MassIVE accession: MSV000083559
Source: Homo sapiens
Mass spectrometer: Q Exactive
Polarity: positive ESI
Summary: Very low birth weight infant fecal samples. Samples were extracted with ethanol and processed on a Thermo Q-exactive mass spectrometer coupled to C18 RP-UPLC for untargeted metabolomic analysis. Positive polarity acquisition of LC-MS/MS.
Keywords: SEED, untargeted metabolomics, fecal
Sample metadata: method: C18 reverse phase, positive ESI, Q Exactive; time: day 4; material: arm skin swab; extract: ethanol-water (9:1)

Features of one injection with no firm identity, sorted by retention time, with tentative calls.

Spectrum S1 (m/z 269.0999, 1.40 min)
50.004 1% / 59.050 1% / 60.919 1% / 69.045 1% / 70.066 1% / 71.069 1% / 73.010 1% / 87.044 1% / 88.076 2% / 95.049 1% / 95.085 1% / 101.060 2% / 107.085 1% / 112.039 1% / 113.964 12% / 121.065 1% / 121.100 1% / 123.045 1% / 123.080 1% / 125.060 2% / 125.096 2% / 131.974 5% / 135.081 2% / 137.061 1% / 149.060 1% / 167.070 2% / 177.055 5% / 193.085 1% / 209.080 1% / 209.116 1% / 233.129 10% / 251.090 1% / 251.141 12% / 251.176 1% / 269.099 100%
Neutral losses: H2O to 251.090. Low-mass fragments fit 112.039 C5H6NO2+, 107.085 C8H11+, 95.085 C7H11+, 88.076 C4H10NO+, 87.044 C4H7O2+, 70.066 C4H8N+, 69.045 C3H5N2+, 59.050 C3H7O+. Formula: undetermined. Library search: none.

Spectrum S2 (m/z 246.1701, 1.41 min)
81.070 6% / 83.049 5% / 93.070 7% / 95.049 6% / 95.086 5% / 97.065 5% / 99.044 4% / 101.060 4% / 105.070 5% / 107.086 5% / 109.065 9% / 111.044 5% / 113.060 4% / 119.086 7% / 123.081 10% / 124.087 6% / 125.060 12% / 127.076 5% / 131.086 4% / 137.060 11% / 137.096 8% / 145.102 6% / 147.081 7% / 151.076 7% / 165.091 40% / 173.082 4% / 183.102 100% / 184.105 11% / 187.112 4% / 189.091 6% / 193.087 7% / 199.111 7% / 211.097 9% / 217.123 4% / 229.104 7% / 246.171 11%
Tentative composition C12H24NO4+. Estimated probability 0.88.
Assigned peaks: m/z 81.070 C6H9+ loss of C6H15NO4 | m/z 83.049 C5H7O+ loss of C7H17NO3 | m/z 93.070 C7H9+ loss of C5H15NO4 | m/z 95.049 C6H7O+ loss of C6H17NO3 | m/z 95.086 C7H11+ loss of C5H13NO4 | m/z 97.065 C6H9O+ loss of C6H15NO3 | m/z 99.044 C5H7O2+ loss of C7H17NO2 | m/z 105.070 C8H9+ loss of C4H15NO4 | m/z 107.086 C8H11+ loss of C4H13NO4 | m/z 109.065 C7H9O+ loss of C5H15NO3 | m/z 111.044 C6H7O2+ loss of C6H17NO2 | m/z 113.060 C6H9O2+ loss of C6H15NO2 | m/z 119.086 C9H11+ loss of C3H13NO4 | m/z 125.060 C7H9O2+ loss of C5H15NO2 | m/z 127.076 C7H11O2+ loss of C5H13NO2 | m/z 131.086 C10H11+ loss of C2H13NO4 | m/z 137.096 C9H13O+ loss of C3H11NO3 | m/z 145.102 C11H13+ loss of CH11NO4 | m/z 147.081 C10H11O+ loss of C2H13NO3 | m/z 151.076 C9H11O2+ loss of C3H13NO2 | m/z 165.091 C10H13O2+ loss of C2H11NO2 | m/z 173.082 C8H13O4+ loss of C4H11N | m/z 183.102 C10H15O3+ loss of C2H9NO | m/z 246.171 C12H24NO4+ (precursor)

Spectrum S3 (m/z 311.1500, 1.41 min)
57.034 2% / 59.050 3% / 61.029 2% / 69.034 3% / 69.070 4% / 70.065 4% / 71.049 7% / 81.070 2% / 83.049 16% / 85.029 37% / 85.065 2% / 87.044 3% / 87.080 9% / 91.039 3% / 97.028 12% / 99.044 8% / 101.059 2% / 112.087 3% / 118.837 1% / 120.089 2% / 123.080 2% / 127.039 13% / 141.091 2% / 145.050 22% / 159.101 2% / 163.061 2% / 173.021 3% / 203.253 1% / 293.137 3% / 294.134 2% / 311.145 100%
Formula candidates: C16H23O6+ (score 0.84, explains 89%). The first would be C16H22O6 as [M+H]+. Assuming C16H23O6+: assigned ions: 293.137 C16H21O5+, 163.061 C6H11O5+, 159.101 C8H15O3+, 145.050 C6H9O4+, 141.091 C8H13O2+, 127.039 C6H7O3+, 101.059 C5H9O2+, 99.044 C5H7O2+, 97.028 C5H5O2+, 91.039 C3H7O3+, 87.080 C5H11O+, 87.044 C4H7O2+, 85.065 C5H9O+, 85.029 C4H5O2+, 83.049 C5H7O+, 81.070 C6H9+, 71.049 C4H7O+, 69.070 C5H9+, 69.034 C4H5O+, 61.029 C2H5O2+, 59.050 C3H7O+, 57.034 C3H5O+. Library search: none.

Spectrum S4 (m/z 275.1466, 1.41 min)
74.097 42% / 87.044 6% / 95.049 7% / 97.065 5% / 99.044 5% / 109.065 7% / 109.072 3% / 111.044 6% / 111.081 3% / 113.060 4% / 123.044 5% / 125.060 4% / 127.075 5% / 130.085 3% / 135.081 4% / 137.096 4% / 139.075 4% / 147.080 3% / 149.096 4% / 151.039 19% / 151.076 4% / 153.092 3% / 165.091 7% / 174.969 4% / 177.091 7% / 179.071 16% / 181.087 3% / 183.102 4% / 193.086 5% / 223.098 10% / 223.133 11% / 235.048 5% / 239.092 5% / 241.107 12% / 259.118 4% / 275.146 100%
Composition C11H24NaO6+; not identified further. Another ion of the same compound would help confirm this.

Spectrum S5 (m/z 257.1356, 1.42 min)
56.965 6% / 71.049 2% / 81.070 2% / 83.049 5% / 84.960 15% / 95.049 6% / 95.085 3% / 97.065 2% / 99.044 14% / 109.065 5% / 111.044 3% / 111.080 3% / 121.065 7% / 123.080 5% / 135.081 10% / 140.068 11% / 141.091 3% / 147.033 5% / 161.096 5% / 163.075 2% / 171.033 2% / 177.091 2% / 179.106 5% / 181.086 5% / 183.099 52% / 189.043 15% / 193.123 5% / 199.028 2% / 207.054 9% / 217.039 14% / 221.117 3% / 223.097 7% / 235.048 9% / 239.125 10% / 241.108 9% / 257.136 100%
Tentative composition C11H22NaO5+. This scan alone may not settle the call. Estimated probability 0.68.
Assigned peaks: m/z 71.049 C4H7O+ loss of C7H15NaO4 | m/z 81.070 C6H9+ loss of C5H13NaO5 | m/z 83.049 C5H7O+ loss of C6H15NaO4 | m/z 95.049 C6H7O+ loss of C5H15NaO4 | m/z 95.085 C7H11+ loss of C4H11NaO5 | m/z 97.065 C6H9O+ loss of C5H13NaO4 | m/z 99.044 C5H7O2+ loss of C6H15NaO3 | m/z 109.065 C7H9O+ loss of C4H13NaO4 | m/z 111.044 C6H7O2+ loss of C5H15NaO3 | m/z 111.080 C7H11O+ loss of C4H11NaO4 | m/z 121.065 C8H9O+ loss of C3H13NaO4 | m/z 135.081 C9H11O+ loss of C2H11NaO4 | m/z 141.091 C8H13O2+ loss of C3H9NaO3 | m/z 161.096 C11H13O+ loss of H9NaO4 | m/z 179.106 C11H15O2+ loss of H7NaO3 | m/z 183.099 C8H16NaO3+ loss of C3H6O2 | m/z 239.125 C11H20NaO4+ loss of H2O | m/z 257.136 C11H22NaO5+ (precursor)

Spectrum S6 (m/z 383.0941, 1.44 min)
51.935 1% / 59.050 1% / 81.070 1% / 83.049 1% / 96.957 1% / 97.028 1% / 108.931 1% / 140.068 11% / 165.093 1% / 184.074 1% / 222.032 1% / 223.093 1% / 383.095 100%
Composition C15H20NaO10+; not identified further. This scan alone may not settle the call.

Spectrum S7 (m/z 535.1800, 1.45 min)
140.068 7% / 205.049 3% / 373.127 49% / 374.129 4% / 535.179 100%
Composition C24H32NaO12+; not identified further. This scan alone may not settle the call. Estimated probability 0.91.
Assigned peaks: m/z 205.049 C11H9O4+ | m/z 373.127 C18H22NaO7+ loss of C6H10O5 | m/z 535.179 C24H32NaO12+ (precursor)

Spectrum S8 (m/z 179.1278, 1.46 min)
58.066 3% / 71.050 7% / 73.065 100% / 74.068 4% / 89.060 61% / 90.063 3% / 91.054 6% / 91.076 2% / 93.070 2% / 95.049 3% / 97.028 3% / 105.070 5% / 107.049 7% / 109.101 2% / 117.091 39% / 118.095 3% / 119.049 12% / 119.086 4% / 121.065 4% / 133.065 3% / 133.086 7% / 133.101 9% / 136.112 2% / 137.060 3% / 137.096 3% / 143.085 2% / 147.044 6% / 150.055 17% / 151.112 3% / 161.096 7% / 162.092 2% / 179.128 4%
[M+H]+ of C8H18O4; a weak lead is 2-[2-(2-Ethoxyethoxy)ethoxy]ethanol, CCOCCOCCOCCO or something close to it. Likely class: Organooxygen compounds. Estimated probability 0.55.
Candidates for C8H18O4 [M+H]+, with the chance of each: 2-[2-(2-Ethoxyethoxy)ethoxy]ethanol, CCOCCOCCOCCO: 0.41 | something else: 0.59
Assigned peaks: m/z 71.050 C4H7O+ loss of C4H12O3 | m/z 73.065 C4H9O+ loss of C4H10O3 | m/z 89.060 C4H9O2+ loss of C4H10O2 | m/z 91.054 C7H7+ loss of CH12O4 | m/z 117.091 C6H13O2+ loss of C2H6O2 | m/z 133.086 C6H13O3+ loss of C2H6O | m/z 179.128 C8H19O4+ (precursor)

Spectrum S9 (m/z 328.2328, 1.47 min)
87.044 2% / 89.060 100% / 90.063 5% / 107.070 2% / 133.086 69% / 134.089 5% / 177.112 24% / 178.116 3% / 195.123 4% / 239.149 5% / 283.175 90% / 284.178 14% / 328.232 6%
Tentatively CCOCCOCCOCCOCCOCCOCCO (C14H30O7, [M+NH4]+). Likely class: Organooxygen compounds. Estimated probability 0.63.
Candidates for C14H30O7 [M+NH4]+, with the chance of each: CCOCCOCCOCCOCCOCCOCCO: 0.63 | something else: 0.37
Assigned peaks: m/z 89.060 C4H9O2+ | m/z 133.086 C6H13O3+ loss of C8H21NO4 | m/z 177.112 C8H17O4+ loss of C6H17NO3 | m/z 195.123 C8H19O5+ loss of C6H15NO2 | m/z 239.149 C10H23O6+ loss of C4H11NO | m/z 283.175 C12H27O7+ loss of C2H7N | m/z 328.232 C14H34NO7+ (precursor)

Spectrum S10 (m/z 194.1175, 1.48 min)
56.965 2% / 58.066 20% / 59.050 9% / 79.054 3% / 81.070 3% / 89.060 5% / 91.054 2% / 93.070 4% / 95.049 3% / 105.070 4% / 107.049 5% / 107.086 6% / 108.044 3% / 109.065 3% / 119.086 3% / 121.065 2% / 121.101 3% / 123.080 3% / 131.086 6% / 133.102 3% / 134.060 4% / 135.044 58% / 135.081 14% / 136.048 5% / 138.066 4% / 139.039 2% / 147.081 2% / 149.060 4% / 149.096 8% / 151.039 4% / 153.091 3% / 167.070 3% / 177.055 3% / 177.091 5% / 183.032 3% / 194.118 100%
C11H16NO2+; most likely C11H15NO2 as [M+H]+. No structure assigned. Estimated probability 0.89.
Assigned peaks: m/z 58.066 C3H8N+ loss of C8H8O2 | m/z 59.050 C3H7O+ loss of C8H9NO | m/z 79.054 C6H7+ loss of C5H9NO2 | m/z 81.070 C6H9+ loss of C5H7NO2 | m/z 91.054 C7H7+ loss of C4H9NO2 | m/z 93.070 C7H9+ loss of C4H7NO2 | m/z 95.049 C6H7O+ loss of C5H9NO | m/z 105.070 C8H9+ loss of C3H7NO2 | m/z 107.049 C7H7O+ loss of C4H9NO | m/z 107.086 C8H11+ loss of C3H5NO2 | m/z 108.044 C6H6NO+ loss of C5H10O | m/z 109.065 C7H9O+ loss of C4H7NO | m/z 119.086 C9H11+ loss of C2H5NO2 | m/z 121.065 C8H9O+ loss of C3H7NO | m/z 131.086 C10H11+ loss of CH5NO2 | m/z 133.102 C10H13+ loss of CH3NO2 | m/z 134.060 C8H8NO+ loss of C3H8O | m/z 135.044 C8H7O2+ loss of C3H9N | m/z 135.081 C9H11O+ loss of C2H5NO | m/z 149.060 C9H9O2+ loss of C2H7N | m/z 149.096 C10H13O+ loss of CH3NO | m/z 153.091 C9H13O2+ loss of C2H3N | m/z 177.091 C11H13O2+ loss of NH3 | m/z 194.118 C11H16NO2+ (precursor)

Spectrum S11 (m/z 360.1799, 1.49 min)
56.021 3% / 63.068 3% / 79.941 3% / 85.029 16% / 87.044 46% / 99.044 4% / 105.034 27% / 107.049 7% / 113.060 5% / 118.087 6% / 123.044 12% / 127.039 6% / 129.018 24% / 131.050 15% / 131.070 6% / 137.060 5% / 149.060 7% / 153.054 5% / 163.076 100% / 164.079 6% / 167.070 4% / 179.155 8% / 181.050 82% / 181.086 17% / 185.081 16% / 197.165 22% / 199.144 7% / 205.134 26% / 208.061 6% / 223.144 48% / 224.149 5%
Tentative composition C20H26NO5+. Estimated probability 0.59.
Candidates for C20H22O5 [M+NH4]+, with the chance of each: Di(propylene glycol) dibenzoate, CC(COCC(C)OC(=O)c1ccccc1)OC(=O)c1ccccc1: 0.17 | something else: 0.83
Assigned peaks: m/z 85.029 C4H5O2+ | m/z 87.044 C4H7O2+ | m/z 105.034 C7H5O+ | m/z 107.049 C7H7O+ | m/z 113.060 C6H9O2+ | m/z 118.087 C5H12NO2+ | m/z 123.044 C7H7O2+ | m/z 127.039 C6H7O3+ | m/z 129.018 C5H5O4+ | m/z 131.050 C9H7O+ | m/z 131.070 C6H11O3+ | m/z 137.060 C8H9O2+ | m/z 149.060 C9H9O2+ | m/z 153.054 C8H9O3+ | m/z 163.076 C10H11O2+ loss of C10H15NO3 | m/z 181.050 C9H9O4+ loss of C11H17NO | m/z 181.086 C10H13O3+ loss of C10H13NO2 | m/z 185.081 C9H13O4+ loss of C11H13NO | m/z 208.061 C10H10NO4+ loss of C10H16O

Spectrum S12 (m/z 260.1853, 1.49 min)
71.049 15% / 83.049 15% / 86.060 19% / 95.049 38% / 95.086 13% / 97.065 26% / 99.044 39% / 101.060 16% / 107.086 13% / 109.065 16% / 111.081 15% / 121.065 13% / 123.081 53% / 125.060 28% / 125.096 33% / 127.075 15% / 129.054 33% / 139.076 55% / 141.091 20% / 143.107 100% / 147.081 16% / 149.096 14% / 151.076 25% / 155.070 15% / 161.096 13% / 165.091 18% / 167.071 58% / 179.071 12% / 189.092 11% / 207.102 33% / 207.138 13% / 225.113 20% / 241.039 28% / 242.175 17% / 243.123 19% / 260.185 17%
C13H26NO4+; most likely C13H22O4 as [M+NH4]+. No structure assigned. This scan alone may not settle the call. Estimated probability 0.75.
Assigned peaks: m/z 71.049 C4H7O+ loss of C9H19NO3 | m/z 83.049 C5H7O+ loss of C8H19NO3 | m/z 95.049 C6H7O+ loss of C7H19NO3 | m/z 95.086 C7H11+ loss of C6H15NO4 | m/z 97.065 C6H9O+ loss of C7H17NO3 | m/z 99.044 C5H7O2+ loss of C8H19NO2 | m/z 101.060 C5H9O2+ loss of C8H17NO2 | m/z 107.086 C8H11+ loss of C5H15NO4 | m/z 109.065 C7H9O+ loss of C6H17NO3 | m/z 111.081 C7H11O+ loss of C6H15NO3 | m/z 121.065 C8H9O+ loss of C5H17NO3 | m/z 125.060 C7H9O2+ loss of C6H17NO2 | m/z 127.075 C7H11O2+ loss of C6H15NO2 | m/z 129.054 C6H9O3+ loss of C7H17NO | m/z 139.076 C8H11O2+ loss of C5H15NO2 | m/z 141.091 C8H13O2+ loss of C5H13NO2 | m/z 143.107 C8H15O2+ loss of C5H11NO2 | m/z 147.081 C10H11O+ loss of C3H15NO3 | m/z 149.096 C10H13O+ loss of C3H13NO3 | m/z 161.096 C11H13O+ loss of C2H13NO3 | m/z 165.091 C10H13O2+ loss of C3H13NO2 | m/z 207.138 C13H19O2+ loss of 2 H2O + NH3 | m/z 242.175 C13H24NO3+ loss of H2O | m/z 260.185 C13H26NO4+ (precursor)

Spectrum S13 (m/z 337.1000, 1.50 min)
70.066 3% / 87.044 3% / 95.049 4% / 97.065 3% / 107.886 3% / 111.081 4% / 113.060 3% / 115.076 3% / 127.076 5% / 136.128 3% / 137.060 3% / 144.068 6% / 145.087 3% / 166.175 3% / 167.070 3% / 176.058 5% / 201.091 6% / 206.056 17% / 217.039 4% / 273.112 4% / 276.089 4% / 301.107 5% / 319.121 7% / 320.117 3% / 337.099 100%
Low-mass fragments fit 145.087 C7H13O3+, 113.060 C6H9O2+, 87.044 C4H7O2+, 70.066 C4H8N+. Often a marker: 70.066 (proline immonium); isomers are possible. Formula: undetermined. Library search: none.

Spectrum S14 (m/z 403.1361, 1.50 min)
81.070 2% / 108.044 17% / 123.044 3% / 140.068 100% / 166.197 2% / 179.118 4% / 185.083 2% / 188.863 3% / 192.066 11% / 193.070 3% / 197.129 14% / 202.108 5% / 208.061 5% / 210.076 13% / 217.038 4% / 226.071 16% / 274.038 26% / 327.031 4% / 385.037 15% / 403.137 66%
Tentative composition C19H24NaO8+. Another ion of the same compound would help confirm this. Some main peaks are unassigned, so the spectrum may be mixed.

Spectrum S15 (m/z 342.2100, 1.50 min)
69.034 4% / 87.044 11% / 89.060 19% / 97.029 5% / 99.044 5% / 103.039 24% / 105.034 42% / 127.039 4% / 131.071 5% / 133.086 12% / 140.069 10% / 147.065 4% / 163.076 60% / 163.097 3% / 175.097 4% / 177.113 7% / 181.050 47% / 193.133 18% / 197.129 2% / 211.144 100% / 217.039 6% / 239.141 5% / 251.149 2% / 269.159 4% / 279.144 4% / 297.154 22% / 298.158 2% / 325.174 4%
Tentative composition C14H32NO8+. This scan alone may not settle the call. Estimated probability 0.73.
Assigned peaks: m/z 69.034 C4H5O+ | m/z 87.044 C4H7O2+ | m/z 89.060 C4H9O2+ | m/z 97.029 C5H5O2+ | m/z 99.044 C5H7O2+ | m/z 103.039 C4H7O3+ | m/z 105.034 C7H5O+ | m/z 127.039 C6H7O3+ | m/z 131.071 C6H11O3+ | m/z 133.086 C6H13O3+ | m/z 163.076 C10H11O2+ loss of C4H21NO6 | m/z 175.097 C8H15O4+ loss of C6H17NO4 | m/z 177.113 C8H17O4+ loss of C6H15NO4 | m/z 181.050 C9H9O4+ loss of C5H23NO4 | m/z 269.159 C11H25O7+ loss of C3H7NO | m/z 297.154 C12H25O8+ loss of C2H7N

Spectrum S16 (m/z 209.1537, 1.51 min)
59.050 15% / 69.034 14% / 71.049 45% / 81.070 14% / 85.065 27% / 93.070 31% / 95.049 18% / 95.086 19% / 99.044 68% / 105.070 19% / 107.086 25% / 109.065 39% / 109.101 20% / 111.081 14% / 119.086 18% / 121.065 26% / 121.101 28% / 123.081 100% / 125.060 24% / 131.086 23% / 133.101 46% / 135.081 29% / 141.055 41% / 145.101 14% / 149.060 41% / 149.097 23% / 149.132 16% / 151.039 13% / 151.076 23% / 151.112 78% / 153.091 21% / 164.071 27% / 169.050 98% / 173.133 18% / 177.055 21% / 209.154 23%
C13H21O2+; most likely C13H20O2 as [M+H]+. No structure assigned. Estimated probability 0.76.
Candidates for C13H20O2 [M+H]+, with the chance of each: CC(=O)C=CC12OC1(C)CCCC2(C)C: 0.12 | 3,5,5-trimethyl-4-(3-oxobutyl)cyclohex-2-en-1-one, CC(=O)CCC1C(C)=CC(=O)CC1(C)C: 0.09 | something else: 0.79
Assigned peaks: m/z 59.050 C3H7O+ loss of C10H14O | m/z 69.034 C4H5O+ loss of C9H16O | m/z 71.049 C4H7O+ loss of C9H14O | m/z 81.070 C6H9+ loss of C7H12O2 | m/z 85.065 C5H9O+ loss of C8H12O | m/z 93.070 C7H9+ loss of C6H12O2 | m/z 95.049 C6H7O+ loss of C7H14O | m/z 95.086 C7H11+ loss of C6H10O2 | m/z 99.044 C5H7O2+ loss of C8H14 | m/z 105.070 C8H9+ loss of C5H12O2 | m/z 107.086 C8H11+ loss of C5H10O2 | m/z 109.065 C7H9O+ loss of C6H12O | m/z 109.101 C8H13+ loss of C5H8O2 | m/z 111.081 C7H11O+ loss of C6H10O | m/z 119.086 C9H11+ loss of C4H10O2 | m/z 121.065 C8H9O+ loss of C5H12O | m/z 125.060 C7H9O2+ loss of C6H12 | m/z 131.086 C10H11+ loss of C3H10O2 | m/z 133.101 C10H13+ loss of C3H8O2 | m/z 135.081 C9H11O+ loss of C4H10O | m/z 145.101 C11H13+ loss of C2H8O2 | m/z 149.097 C10H13O+ loss of C3H8O | m/z 149.132 C11H17+ loss of C2H4O2 | m/z 151.076 C9H11O2+ loss of C4H10 | m/z 151.112 C10H15O+ loss of C3H6O | m/z 153.091 C9H13O2+ loss of C4H8 | m/z 173.133 C13H17+ loss of 2 H2O | m/z 209.154 C13H21O2+ (precursor)
